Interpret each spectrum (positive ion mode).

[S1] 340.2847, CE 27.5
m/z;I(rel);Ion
55.0551;19;C4H7+
60.0453;26;C2H6NO+
69.0707;29;C5H9+
81.0706;19;C6H9+
83.0862;19;C6H11+
95.0861;15;C7H11+
114.1281;14;C7H16N+
280.2638;41;C18H34NO+
298.2740;56;C18H36NO2+
340.2852;100;C20H38NO3+ (precursor)
Result: C20H38NO3+; most likely C20H37NO3 as [M+H]+. No structure assigned. Likely class: Fatty Acyls.

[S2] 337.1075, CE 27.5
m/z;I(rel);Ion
215.0341;9;C12H7O4+
267.0654;7;C16H11O4+
283.0604;28;C16H11O5+
295.0606;9;C17H11O5+
307.0603;6;C18H11O5+
308.0679;5;C18H12O5+•
319.0968;7;C20H15O4+
321.0762;4;C19H13O5+
322.0835;8;C19H14O5+•
337.1073;100;C20H17O5+ (precursor)
Result: [M+H]+ of C20H16O5; a weak lead is Alpinumisoflavone, CC1(C)C=Cc2c(cc3occ(-c4ccc(O)cc4)c(=O)c3c2O)O1 or something close to it.
Possible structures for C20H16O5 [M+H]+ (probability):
  0.22 Alpinumisoflavone, CC1(C)C=Cc2c(cc3occ(-c4ccc(O)cc4)c(=O)c3c2O)O1
  0.78 none of these

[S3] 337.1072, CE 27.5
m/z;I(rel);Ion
153.0183;36;C7H5O4+
211.0754;4;C14H11O2+
267.0658;3;C16H11O4+
283.0605;7;C16H11O5+
295.0605;12;C17H11O5+
307.0598;2;C18H11O5+
319.0966;6;C20H15O4+
321.0754;4;C19H13O5+
322.0837;4;C19H14O5+•
337.1071;100;C20H17O5+ (precursor)
Result: [M+H]+ of C20H16O5; a weak lead is Isoderrone, CC1(C)C=Cc2ccc(-c3coc4cc(O)cc(O)c4c3=O)cc2O1 or something close to it.
Possible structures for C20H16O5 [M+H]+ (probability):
  0.21 isoderrone, CC1(C)C=Cc2cc(-c3coc4cc(O)cc(O)c4c3=O)ccc2O1
  0.79 none of these

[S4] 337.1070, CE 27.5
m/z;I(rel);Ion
153.0184;44;C7H5O4+
183.0807;3;C13H11O+
211.0751;5;C14H11O2+
215.0343;3;C12H7O4+
267.0655;3;C16H11O4+
295.0605;12;C17H11O5+
319.0965;6;C20H15O4+
321.0757;3;C19H13O5+
322.0833;3;
337.1072;100;C20H17O5+ (precursor)
Result: [M+H]+ of C20H16O5; a weak lead is Isoderrone, CC1(C)C=Cc2ccc(-c3coc4cc(O)cc(O)c4c3=O)cc2O1 or something close to it.
Possible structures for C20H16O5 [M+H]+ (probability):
  0.21 isoderrone, CC1(C)C=Cc2cc(-c3coc4cc(O)cc(O)c4c3=O)ccc2O1
  0.79 none of these

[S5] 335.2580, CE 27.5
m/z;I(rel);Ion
55.0552;22;C4H7+
57.0345;23;C3H5O+
67.0551;85;C5H7+
79.0550;47;C6H7+
81.0706;80;C6H9+
93.0705;47;C7H9+
95.0862;61;C7H11+
107.0861;24;C8H11+
109.1016;24;C8H13+
335.2583;100;C21H35O3+ (precursor)
Result: A weak lead: MG 18:3, C21H36O4, [M+H-H2O]+.

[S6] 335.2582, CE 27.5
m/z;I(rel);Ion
57.0344;25;C3H5O+
67.0551;77;C5H7+
79.0550;39;C6H7+
81.0706;76;C6H9+
93.0705;44;C7H9+
95.0861;64;C7H11+
107.0860;25;C8H11+
109.1017;23;C8H13+
121.1015;24;C9H13+
335.2581;100;C21H35O3+ (precursor)
Result: A weak lead: MG 18:3, C21H36O4, [M+H-H2O]+.

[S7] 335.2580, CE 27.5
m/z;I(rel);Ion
55.0551;24;C4H7+
57.0344;25;C3H5O+
67.0551;100;C5H7+
79.0550;50;C6H7+
81.0706;98;C6H9+
93.0705;49;C7H9+
95.0861;79;C7H11+
107.0860;28;C8H11+
109.1016;30;C8H13+
335.2581;100;C21H35O3+ (precursor)
Result: A weak lead: MG 18:3, C21H36O4, [M+H-H2O]+.

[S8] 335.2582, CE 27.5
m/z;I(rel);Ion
57.0344;26;C3H5O+
67.0551;100;C5H7+
79.0550;52;C6H7+
81.0706;94;C6H9+
91.0548;26;C7H7+
93.0705;59;C7H9+
95.0861;77;C7H11+
107.0860;29;C8H11+
109.1016;33;C8H13+
335.2581;100;C21H35O3+ (precursor)
Result: A weak lead: MG 18:3, C21H36O4, [M+H-H2O]+.

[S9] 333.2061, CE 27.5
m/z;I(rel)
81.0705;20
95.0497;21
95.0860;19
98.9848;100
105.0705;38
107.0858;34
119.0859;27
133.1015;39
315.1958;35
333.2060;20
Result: Precursor loses H2O to 315.1958. Fragments with one fitting formula: 133.1015 C10H13+, 119.0859 C9H11+, 107.0858 C8H11+, 105.0705 C8H9+, 95.0860 C7H11+, 95.0497 C6H7O+, 81.0705 C6H9+. Formula: undetermined. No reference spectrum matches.

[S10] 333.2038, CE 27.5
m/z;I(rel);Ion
81.9486;1;
93.0698;1;C7H9+
98.9847;4;
176.1703;1;
195.0994;2;C9H16NaO3+
333.2037;100;C18H30NaO4+ (precursor)
Result: Best ion formula, uncertain: C18H30NaO4+.

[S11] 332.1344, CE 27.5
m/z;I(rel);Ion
69.0343;7;C4H5O+
85.0291;8;C4H5O2+
108.0812;100;C7H10N+
124.0759;17;C7H10NO+
134.0603;11;C8H8NO+
136.0758;14;C8H10NO+
152.0707;69;C8H10NO2+
170.0812;7;C8H12NO3+
314.1234;38;C14H20NO7+
332.1342;49;C14H22NO8+ (precursor)
Result: [M+H]+ of C14H21NO8; a weak lead is Pyridoxine + O-Hex, Cc1ncc(COC2OC(CO)C(O)C(O)C2O)c(CO)c1O or something close to it.
Possible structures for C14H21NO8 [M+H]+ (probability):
  0.24 Pyridoxine + O-Hex, Cc1ncc(COC2OC(CO)C(O)C(O)C2O)c(CO)c1O
  0.06 Cc1ncc(COCC2OC(O)C(O)C(O)C2O)c(CO)c1O
  0.04 Cc1ncc(COC2(CO)OC(CO)C(O)C2O)c(CO)c1O
  0.66 none of these

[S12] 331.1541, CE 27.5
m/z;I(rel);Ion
91.0548;41;C7H7+
98.9847;70;
137.0599;92;C8H9O2+
151.0755;100;C9H11O2+
163.0755;25;C10H11O2+
189.0913;38;C12H13O2+
195.0806;31;C14H11O+
227.1068;32;C15H15O2+
255.1022;28;C16H15O3+
287.1282;44;C17H19O4+
Result: C19H23O5+; most likely C19H22O5 as [M+H]+. No structure assigned.

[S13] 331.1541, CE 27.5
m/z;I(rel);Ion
91.0548;38;C7H7+
98.9847;88;
137.0598;90;C8H9O2+
151.0755;100;C9H11O2+
163.0755;24;C10H11O2+
189.0911;37;C12H13O2+
195.0807;32;C14H11O+
227.1066;34;C15H15O2+
255.1017;31;C16H15O3+
287.1279;44;C17H19O4+
Result: C19H23O5+; most likely C19H22O5 as [M+H]+. No structure assigned.

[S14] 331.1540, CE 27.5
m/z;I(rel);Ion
91.0548;30;C7H7+
98.9847;69;
137.0599;91;C8H9O2+
151.0755;100;C9H11O2+
163.0753;22;C10H11O2+
189.0912;39;C12H13O2+
195.0807;26;C14H11O+
227.1066;32;C15H15O2+
255.1012;32;C16H15O3+
287.1281;44;C17H19O4+
Result: C19H23O5+; most likely C19H22O5 as [M+H]+. No structure assigned.

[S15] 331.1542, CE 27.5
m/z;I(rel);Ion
91.0549;20;C7H7+
98.9847;100;
137.0599;60;C8H9O2+
151.0755;56;C9H11O2+
163.0754;15;C10H11O2+
189.0911;19;C12H13O2+
195.0809;14;C14H11O+
227.1066;16;C15H15O2+
255.1017;18;C16H15O3+
287.1281;27;C17H19O4+
Result: C19H23O5+; most likely C19H22O5 as [M+H]+. No structure assigned.

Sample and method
Study organism: Ficus carica
Acquired on: Q Exactive
Data set: Reference metabolome of Ficus carica, several tissues, redundant spectra removed
